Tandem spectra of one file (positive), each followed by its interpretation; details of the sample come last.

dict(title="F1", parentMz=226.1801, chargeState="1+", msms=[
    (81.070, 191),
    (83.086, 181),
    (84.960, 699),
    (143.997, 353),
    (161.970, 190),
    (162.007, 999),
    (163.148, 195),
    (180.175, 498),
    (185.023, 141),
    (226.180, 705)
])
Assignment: Ion formula probably C13H24NO2+. Much of the strong signal is not assigned to this ion. Retention 7.4 min.

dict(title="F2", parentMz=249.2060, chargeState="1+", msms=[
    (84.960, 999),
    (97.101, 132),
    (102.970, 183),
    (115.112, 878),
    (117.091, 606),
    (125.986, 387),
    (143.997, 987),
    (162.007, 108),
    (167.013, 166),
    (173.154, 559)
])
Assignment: Ion formula probably C13H29O4+. Much of the strong signal is not assigned to this ion. Retention 8.1 min.

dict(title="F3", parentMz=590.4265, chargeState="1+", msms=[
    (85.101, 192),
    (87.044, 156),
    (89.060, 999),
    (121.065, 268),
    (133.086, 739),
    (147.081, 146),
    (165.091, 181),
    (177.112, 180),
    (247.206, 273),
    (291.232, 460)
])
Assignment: [M+NH4]+ of C31H56O9; a weak lead is CCCCCCCCCc1ccc(OCCOCCOCCOCCOCCOCCOCCOCCO)cc1 or something close to it. Retention 10.7 min.
Peak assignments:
- m/z 291.232 C19H31O2+
- m/z 247.206 C17H27O+
- m/z 165.091 C10H13O2+
- m/z 147.081 C10H11O+
- m/z 121.065 C8H9O+
- m/z 87.044 C4H7O2+
- m/z 85.101 C6H13+
Ranked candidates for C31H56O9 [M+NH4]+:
- 0.30 CCCCCCCCCc1ccc(OCCOCCOCCOCCOCCOCCOCCOCCO)cc1
- 0.20 CCCCCCC(C)(C)c1ccc(OCCOCCOCCOCCOCCOCCOCCOCCO)cc1
- 0.50 something else

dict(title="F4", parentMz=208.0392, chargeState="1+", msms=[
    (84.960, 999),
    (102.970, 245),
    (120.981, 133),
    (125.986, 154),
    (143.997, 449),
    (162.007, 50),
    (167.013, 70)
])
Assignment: Reads as calcium adduct ion (CaC7H10N3O2+). Retention 7.6 min.

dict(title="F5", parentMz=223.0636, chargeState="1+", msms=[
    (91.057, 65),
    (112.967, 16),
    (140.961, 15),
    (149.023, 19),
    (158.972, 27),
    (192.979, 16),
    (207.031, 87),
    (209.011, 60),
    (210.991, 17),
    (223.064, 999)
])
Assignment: No annotation. Retention 9.9 min.

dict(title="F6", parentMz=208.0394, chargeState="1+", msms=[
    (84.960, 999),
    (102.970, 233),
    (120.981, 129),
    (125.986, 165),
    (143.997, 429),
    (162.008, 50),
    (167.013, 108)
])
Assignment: Reads as calcium adduct ion (CaC7H10N3O2+). Retention 9.8 min.

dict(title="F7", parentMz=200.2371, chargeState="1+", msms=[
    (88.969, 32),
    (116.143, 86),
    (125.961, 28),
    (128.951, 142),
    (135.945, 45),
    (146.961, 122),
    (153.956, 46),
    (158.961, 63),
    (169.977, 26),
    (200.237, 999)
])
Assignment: Ion formula probably C13H30N+. This spectrum alone may not be enough to confirm it. Retention 8.0 min.

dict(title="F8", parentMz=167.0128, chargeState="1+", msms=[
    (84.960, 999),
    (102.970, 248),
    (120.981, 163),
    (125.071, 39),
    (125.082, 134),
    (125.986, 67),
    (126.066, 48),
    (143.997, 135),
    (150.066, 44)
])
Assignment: Likely inorganic or metal-containing ion. Retention 10.2 min.

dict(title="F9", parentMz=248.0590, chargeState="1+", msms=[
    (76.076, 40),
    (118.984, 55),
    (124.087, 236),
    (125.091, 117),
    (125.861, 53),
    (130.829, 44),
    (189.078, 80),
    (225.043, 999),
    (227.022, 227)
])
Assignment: Likely siloxane background ion. Retention 10.5 min.

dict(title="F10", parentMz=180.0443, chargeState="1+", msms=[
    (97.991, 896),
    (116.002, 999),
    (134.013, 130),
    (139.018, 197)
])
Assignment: Reads as calcium adduct ion (CaC6H10N3O+). Retention 9.1 min.

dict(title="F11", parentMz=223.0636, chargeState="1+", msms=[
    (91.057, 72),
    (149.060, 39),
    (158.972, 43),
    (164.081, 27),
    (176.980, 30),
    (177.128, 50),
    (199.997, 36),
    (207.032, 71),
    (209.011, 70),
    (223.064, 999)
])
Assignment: Ion formula probably C9H19S3+. A better scan would help confirm this. Retention 8.1 min.

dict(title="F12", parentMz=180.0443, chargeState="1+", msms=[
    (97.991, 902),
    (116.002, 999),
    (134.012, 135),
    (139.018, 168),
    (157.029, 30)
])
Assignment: Reads as calcium adduct ion (CaC6H10N3O+). Retention 8.4 min.

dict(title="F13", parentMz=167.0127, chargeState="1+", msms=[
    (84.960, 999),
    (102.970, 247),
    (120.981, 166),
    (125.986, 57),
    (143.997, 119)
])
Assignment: Likely inorganic or metal-containing ion. Retention 8.3 min.

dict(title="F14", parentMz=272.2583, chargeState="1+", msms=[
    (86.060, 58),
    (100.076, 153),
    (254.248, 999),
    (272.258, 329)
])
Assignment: Ion C16H34NO2+, likely [M+H]+ of C16H33NO2; structure open. Retention 9.1 min.
Peak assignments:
- m/z 272.258 precursor
- m/z 254.248 C16H32NO+ loss of H2O
- m/z 100.076 C5H10NO+ loss of C11H24O
- m/z 86.060 C4H8NO+ loss of C12H26O
Ranked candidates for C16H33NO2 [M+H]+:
- 0.11 CCCCCCCCCCCCN1CCOC(O)C1 (in silico)
- 0.89 something else

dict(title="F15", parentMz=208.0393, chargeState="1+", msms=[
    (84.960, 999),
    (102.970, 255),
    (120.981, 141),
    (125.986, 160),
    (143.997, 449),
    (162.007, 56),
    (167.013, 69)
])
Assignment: Reads as calcium adduct ion (CaC7H10N3O2+). Retention 8.0 min.

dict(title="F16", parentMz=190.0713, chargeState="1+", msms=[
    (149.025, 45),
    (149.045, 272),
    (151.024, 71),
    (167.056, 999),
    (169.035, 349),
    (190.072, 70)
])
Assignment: Likely siloxane background ion. Retention 10.5 min.

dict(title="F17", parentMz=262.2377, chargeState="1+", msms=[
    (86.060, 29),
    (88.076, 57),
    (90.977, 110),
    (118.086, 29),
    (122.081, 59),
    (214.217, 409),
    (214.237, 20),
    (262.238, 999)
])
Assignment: Ion formula probably C14H32NO3+. Retention 7.5 min.
Peak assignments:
- m/z 262.238 precursor
- m/z 214.217 C13H28NO+ loss of CH4O2
- m/z 122.081 C4H12NO3+ loss of C10H20
- m/z 118.086 C5H12NO2+ loss of C9H20O
- m/z 88.076 C4H10NO+ loss of C10H22O2
- m/z 86.060 C4H8NO+ loss of C10H24O2
Ranked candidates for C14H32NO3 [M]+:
- 0.14 CCCCCCCCCC[N+](O)(CCO)CCO (in silico)
- 0.86 something else

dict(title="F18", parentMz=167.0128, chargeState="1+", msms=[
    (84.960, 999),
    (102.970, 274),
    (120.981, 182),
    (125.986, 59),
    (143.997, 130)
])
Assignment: Likely inorganic or metal-containing ion. Retention 7.4 min.

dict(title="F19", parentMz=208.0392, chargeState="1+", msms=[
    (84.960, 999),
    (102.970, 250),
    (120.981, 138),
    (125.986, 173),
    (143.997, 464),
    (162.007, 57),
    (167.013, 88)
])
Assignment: Reads as calcium adduct ion (CaC7H10N3O2+). Retention 9.1 min.

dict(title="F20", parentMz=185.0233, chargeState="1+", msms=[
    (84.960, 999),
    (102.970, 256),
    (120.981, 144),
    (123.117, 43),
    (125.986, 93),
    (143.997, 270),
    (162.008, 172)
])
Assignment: Reads as calcium adduct ion (CaC5H9N2O3+). Retention 7.4 min.

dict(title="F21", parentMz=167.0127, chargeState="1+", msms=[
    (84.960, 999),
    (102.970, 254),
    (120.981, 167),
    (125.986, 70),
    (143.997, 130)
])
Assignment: Likely inorganic or metal-containing ion. Retention 9.6 min.

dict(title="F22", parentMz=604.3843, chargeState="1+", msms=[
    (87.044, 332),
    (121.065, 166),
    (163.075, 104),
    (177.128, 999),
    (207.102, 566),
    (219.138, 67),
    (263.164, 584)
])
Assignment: [M+NH4]+ of C34H50O8, probably Cc1cc(CCC(=O)OCCOCCOCCOC(=O)CCc2cc(C)c(O)c(C(C)(C)C)c2)cc(C(C)(C)C)c1O. Class: Benzene and substituted derivatives. Retention 10.7 min.
Peak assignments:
- m/z 263.164 C16H23O3+ (*CCOC(=O)CCc1cc(C)c(O)c(C(C)(C)C)c1)
- m/z 219.138 C14H19O2+ (*C(=O)CCc1cc(C)c(O)c(C(C)(C)C)c1)
- m/z 207.102 C12H15O3+
- m/z 177.128 C12H17O+ (*Cc1cc(C)c(O)c(C(C)(C)C)c1)
- m/z 163.075 C10H11O2+
- m/z 121.065 C8H9O+
- m/z 87.044 C4H7O2+
Ranked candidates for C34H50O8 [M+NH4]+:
- 0.85 Cc1cc(CCC(=O)OCCOCCOCCOC(=O)CCc2cc(C)c(O)c(C(C)(C)C)c2)cc(C(C)(C)C)c1O
- 0.15 something else

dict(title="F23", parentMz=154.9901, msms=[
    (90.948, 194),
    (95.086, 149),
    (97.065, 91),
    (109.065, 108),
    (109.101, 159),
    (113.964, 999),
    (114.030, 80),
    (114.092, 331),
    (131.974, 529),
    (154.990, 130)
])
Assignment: Reads as iron adduct ion (FeC4H7N2O+). Retention 7.6 min.

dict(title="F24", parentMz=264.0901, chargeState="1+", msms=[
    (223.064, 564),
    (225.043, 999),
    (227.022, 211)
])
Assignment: Likely siloxane background ion. Retention 10.0 min.

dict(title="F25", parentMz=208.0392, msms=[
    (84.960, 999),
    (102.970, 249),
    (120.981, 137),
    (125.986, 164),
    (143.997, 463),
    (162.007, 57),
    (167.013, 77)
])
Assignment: Reads as calcium adduct ion (CaC7H10N3O2+). Retention 8.6 min.

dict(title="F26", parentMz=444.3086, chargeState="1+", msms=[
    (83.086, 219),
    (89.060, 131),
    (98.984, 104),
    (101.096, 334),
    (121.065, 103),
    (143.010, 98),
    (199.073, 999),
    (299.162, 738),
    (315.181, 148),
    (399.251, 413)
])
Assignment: Ion C20H47NO7P+, likely [M+NH4]+ of C20H43O7P; structure open. Retention 10.5 min.
Peak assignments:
- m/z 399.251 C18H40O7P+ loss of C2H7N
- m/z 299.162 C12H28O6P+ loss of C8H19NO
- m/z 199.073 C6H16O5P+
- m/z 143.010 C2H8O5P+
- m/z 121.065 C8H9O+
- m/z 101.096 C6H13O+
- m/z 98.984 H4O4P+
- m/z 89.060 C4H9O2+
- m/z 83.086 C6H11+
Ranked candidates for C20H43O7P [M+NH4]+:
- 0.10 CCCCCCOCCOP(=O)(OCCOCCCC)OCCOCCCC (in silico)
- 0.90 something else

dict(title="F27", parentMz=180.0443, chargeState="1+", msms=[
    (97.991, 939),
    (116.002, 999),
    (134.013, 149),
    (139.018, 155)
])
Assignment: Reads as calcium adduct ion (CaC6H10N3O+). Retention 7.9 min.

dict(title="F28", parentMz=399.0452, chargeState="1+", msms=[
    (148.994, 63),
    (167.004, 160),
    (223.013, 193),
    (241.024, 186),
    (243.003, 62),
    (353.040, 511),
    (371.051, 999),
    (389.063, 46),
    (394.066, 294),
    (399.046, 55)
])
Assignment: Tentative formulas, best first: C10H15N4O11S+ (score 0.14, explains 75%). Mass differences fit CO to 371.051, CH2O2 to 353.040, C6H8O6 to 223.013. Retention 9.9 min.

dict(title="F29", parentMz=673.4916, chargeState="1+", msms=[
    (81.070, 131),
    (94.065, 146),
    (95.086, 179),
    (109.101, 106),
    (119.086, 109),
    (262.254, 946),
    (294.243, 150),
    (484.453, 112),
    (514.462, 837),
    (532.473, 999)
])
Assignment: Probably PE-Cer 34:3;O3, C36H69N2O7P, as [M+H]+. Retention 10.7 min.
Peak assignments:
- m/z 532.473 C34H62NO3+ loss of C2H8NO4P
- m/z 514.462 C34H60NO2+ loss of C2H10NO5P
- m/z 484.453 C33H58NO+ loss of C3H12NO6P
- m/z 294.243 C18H32NO2+
- m/z 262.254 C18H32N+
- m/z 119.086 C9H11+
- m/z 109.101 C8H13+
- m/z 95.086 C7H11+
- m/z 94.065 C6H8N+
- m/z 81.070 C6H9+

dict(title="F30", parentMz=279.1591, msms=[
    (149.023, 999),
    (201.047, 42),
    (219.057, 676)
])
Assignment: [M+H]+ of C16H22O4; probably Dibutyl phthalate, CCCCOC(=O)c1ccccc1C(=O)OCCCC or a near isomer. Retention 10.6 min.
Peak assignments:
- m/z 149.023 C8H5O3+ loss of C8H18O
Ranked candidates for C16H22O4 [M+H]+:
- 0.80 Dibutyl phthalate, CCCCOC(=O)c1ccccc1C(=O)OCCCC
- 0.06 Diisobutyl phthalate, CC(C)COC(=O)c1ccccc1C(=O)OCC(C)C
- 0.14 something else

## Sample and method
Acquired on: Q Exactive
Method: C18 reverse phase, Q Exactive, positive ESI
Run type: blank
Title: Lab ETNP 2017 and 2018
